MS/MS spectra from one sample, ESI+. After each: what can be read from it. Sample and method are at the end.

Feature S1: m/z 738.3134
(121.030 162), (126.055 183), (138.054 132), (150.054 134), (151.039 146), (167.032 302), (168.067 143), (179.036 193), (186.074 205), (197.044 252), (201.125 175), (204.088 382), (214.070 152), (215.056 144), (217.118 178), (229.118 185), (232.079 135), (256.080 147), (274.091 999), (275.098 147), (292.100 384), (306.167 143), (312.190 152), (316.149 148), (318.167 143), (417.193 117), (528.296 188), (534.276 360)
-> Small ions: 126.055 C6H8NO2+. No confident formula. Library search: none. Observed at 1.5 min.

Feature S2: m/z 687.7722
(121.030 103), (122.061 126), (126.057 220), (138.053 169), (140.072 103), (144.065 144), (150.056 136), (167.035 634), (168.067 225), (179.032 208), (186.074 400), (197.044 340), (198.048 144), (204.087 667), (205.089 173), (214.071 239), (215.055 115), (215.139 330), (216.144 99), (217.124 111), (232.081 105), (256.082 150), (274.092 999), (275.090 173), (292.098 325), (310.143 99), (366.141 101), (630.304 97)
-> Small ions: 144.065 C6H10NO3+, 122.061 C7H8NO+. No confident formula. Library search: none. Observed at 1.5 min.

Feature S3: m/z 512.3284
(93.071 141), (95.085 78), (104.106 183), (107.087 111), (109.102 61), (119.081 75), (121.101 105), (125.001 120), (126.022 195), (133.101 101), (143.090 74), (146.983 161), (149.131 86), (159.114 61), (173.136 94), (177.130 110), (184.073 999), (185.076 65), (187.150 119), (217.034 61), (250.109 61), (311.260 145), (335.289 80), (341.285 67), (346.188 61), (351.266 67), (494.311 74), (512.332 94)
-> Small ions: 133.101 C10H13+, 121.101 C9H13+, 119.081 C4H11N2O2+, 109.102 C8H13+, 95.085 C7H11+. No confident formula. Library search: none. Observed at 3.1 min.

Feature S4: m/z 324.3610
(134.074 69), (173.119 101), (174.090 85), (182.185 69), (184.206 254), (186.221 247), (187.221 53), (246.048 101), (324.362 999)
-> Ion formula probably C22H46N+. Observed at 4.9 min.

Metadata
Organism: Mus musculus
Instrument: impact
Sample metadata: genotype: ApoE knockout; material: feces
Data set: ApoE-Knockout Mice Hypoxia Antibiotics
Tags: Fecal, Mouse, Hypoxia
Accession: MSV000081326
